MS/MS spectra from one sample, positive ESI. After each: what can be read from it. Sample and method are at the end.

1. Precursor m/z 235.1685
[57.069, 9999] <C4H9+ (C11H14O2 lost)>, [235.168, 9892] <C15H23O2+ precursor>, [179.106, 4541] <C11H15O2+ (C4H8 lost)>, [95.085, 1350] <C7H11+ (C8H12O2 lost)>, [81.069, 1335] <C6H9+ (C9H14O2 lost)>, [84.959, 1108], [56.964, 1066], [67.054, 1030] <C5H7+ (C10H16O2 lost)>, [93.069, 924] <C7H9+ (C8H14O2 lost)>, [119.085, 817] <C9H11+ (C6H12O2 lost)>
Which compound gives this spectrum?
Tentatively 3,5-Ditert-butyl-4-hydroxybenzaldehyde, CC(C)(C)c1cc(C=O)cc(C(C)(C)C)c1O or a related isomer (C15H22O2, [M+H]+). Eluted at 11.3 min.
Candidates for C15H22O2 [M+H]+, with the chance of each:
- 3,5-Ditert-butyl-4-hydroxybenzaldehyde, CC(C)(C)c1cc(C=O)cc(C(C)(C)C)c1O (0.18)
- 3,5-Di-tert-butylsalicylaldehyde, CC(C)(C)c1cc(C=O)c(O)c(C(C)(C)C)c1 (0.12)
- other (0.70)

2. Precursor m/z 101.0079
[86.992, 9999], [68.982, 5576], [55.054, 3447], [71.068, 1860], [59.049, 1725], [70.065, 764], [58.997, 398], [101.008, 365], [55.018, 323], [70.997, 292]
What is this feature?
Probably not a sample metabolite as such: magnesium adduct ion, MgC2H5O3+. Eluted at 11.3 min.

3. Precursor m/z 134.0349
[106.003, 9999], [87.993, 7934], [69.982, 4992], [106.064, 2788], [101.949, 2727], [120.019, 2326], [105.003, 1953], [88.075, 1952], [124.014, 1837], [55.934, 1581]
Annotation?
Losses from the precursor: C2H4 to 106.003, C2H6O to 87.993. Formula: undetermined. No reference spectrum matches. Eluted at 11.3 min.

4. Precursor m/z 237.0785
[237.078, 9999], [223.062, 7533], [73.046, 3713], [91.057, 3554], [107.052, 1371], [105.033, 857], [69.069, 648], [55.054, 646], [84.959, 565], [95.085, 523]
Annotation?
Reads as siloxane background ion. Eluted at 11.3 min.

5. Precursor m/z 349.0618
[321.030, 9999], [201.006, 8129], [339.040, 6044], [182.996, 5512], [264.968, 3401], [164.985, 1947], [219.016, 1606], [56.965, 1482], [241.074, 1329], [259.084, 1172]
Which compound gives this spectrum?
Reads as metal adduct ion. Eluted at 11.3 min.

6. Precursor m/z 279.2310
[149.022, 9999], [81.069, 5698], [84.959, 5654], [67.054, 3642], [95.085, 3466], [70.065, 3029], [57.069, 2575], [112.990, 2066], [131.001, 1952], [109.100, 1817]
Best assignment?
Fragments with one fitting formula: 109.100 C8H13+, 95.085 C7H11+, 81.069 C6H9+, 70.065 C4H8N+, 67.054 C5H7+, 57.069 C4H9+. Formula: undetermined. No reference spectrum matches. Eluted at 11.3 min.

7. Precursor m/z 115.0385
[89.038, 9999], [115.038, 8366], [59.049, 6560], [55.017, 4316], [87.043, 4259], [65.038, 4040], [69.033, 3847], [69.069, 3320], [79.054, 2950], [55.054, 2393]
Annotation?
Losses from the precursor: CO to 87.043, CH2O2 to 69.033, C2H4O2 to 55.017. Fragments with one fitting formula: 87.043 C4H7O2+, 69.033 C4H5O+, 65.038 C5H5+, 59.049 C3H7O+, 55.054 C4H7+, 55.017 C3H3O+. Formula: undetermined. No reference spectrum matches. Eluted at 11.3 min.

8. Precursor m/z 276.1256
[212.109, 9999] <C11H18NOS+ (CH2O2 + H2O lost)>, [154.122, 8232] <C9H16NO+ (C3H6O3S lost)>, [276.125, 6869] <C12H22NO4S+ precursor>, [93.069, 6718] <C7H9+ (C5H13NO4S lost)>, [97.010, 5869] <C5H5S+ (C7H17NO4 lost)>, [132.011, 5698] <C4H6NO2S+ (C8H16O2 lost)>, [86.005, 5683] <C3H4NS+ (C9H18O4 lost)>, [56.049, 5429] <C3H6N+>, [109.100, 4453] <C8H13+ (C4H9NO4S lost)>, [230.120, 4299] <C11H20NO2S+ (CH2O2 lost)>
What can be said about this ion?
Tentatively 2-(7-carboxyheptyl)-1,3-thiazolidine-4-carboxylic acid, O=C(O)CCCCCCCC1NC(C(=O)O)CS1 (C12H21NO4S, [M+H]+). Class: Carboxylic acids and derivatives. Eluted at 11.3 min.
Candidates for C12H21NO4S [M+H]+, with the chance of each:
- 2-(7-carboxyheptyl)-1,3-thiazolidine-4-carboxylic acid, O=C(O)CCCCCCCC1NC(C(=O)O)CS1 (0.68)
- other (0.32)

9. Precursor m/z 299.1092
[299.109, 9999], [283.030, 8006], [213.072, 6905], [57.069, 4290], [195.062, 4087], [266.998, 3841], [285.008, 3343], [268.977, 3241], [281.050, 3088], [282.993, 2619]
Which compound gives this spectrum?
Tentative composition C12H20NaO7+. The call may need more than this one scan. Eluted at 11.3 min.

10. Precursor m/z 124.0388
[112.039, 9999], [124.038, 9638] <C6H6NO2+ precursor>, [96.044, 7807] <C5H6NO+ (CO lost)>, [81.052, 4575], [59.930, 4453], [80.049, 2893] <C5H6N+ (CO2 lost)>, [59.940, 2546], [68.049, 1909] <C4H6N+ (C2O2 lost)>, [97.047, 1157], [96.080, 1051]
What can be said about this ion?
Likely formula C6H5NO2 ([M+H]+, ion C6H6NO2+). Eluted at 11.4 min.
Candidates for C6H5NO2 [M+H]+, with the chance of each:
- nicotinic acid, O=C(O)c1cccnc1 (0.22)
- 5-hydroxypyridine-2-carbaldehyde, O=Cc1ccc(O)cn1 (0.11)
- other (0.67)

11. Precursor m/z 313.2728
[57.069, 9999] <C4H9+>, [71.085, 5883] <C5H11+>, [313.272, 4907] <C19H37O3+ precursor>, [299.060, 4414], [57.033, 3520] <C3H5O+>, [85.100, 3232] <C6H13+>, [95.085, 2978] <C7H11+>, [81.069, 2013] <C6H9+>, [83.085, 1632] <C6H11+>, [69.069, 1479] <C5H9+>
What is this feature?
Tentatively the lipid MG 16:0 (C19H38O4, [M+H-H2O]+). Eluted at 11.3 min.

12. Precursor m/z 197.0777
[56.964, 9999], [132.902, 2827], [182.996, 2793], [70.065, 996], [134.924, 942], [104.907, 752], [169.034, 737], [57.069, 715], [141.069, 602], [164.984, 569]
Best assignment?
Tentative composition C8H14NaO4+. Much of the strong signal is not assigned to this ion. Eluted at 11.3 min.

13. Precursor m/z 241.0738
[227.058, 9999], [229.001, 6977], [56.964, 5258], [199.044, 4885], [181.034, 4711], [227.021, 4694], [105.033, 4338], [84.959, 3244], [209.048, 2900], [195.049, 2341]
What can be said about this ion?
Losses from the precursor: CH4O to 209.048. Formula: undetermined. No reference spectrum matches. Eluted at 11.3 min.

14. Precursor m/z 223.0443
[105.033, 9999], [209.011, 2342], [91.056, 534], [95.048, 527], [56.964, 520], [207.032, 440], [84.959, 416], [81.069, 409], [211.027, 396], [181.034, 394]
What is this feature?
Tentative formulas, best first: C7H11O8+ (score 0.27, explains 54%). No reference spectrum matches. Eluted at 11.3 min.

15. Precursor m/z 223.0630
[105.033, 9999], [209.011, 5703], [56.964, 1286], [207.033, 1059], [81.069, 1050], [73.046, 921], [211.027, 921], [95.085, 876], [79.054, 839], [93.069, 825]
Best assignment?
Probably not a sample metabolite as such: calcium adduct ion, CaC10H15O3+. A better scan would help confirm this. Eluted at 11.3 min.

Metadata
Species: Homo sapiens
Mass spectrometer: Orbitrap Fusion Lumos
Group: suite 3 material C
Extract: cold ethanol protein precipitation
Material: plasma (NIST RM 8231 suite)
Method: C18 HSS T3, positive mode
Study: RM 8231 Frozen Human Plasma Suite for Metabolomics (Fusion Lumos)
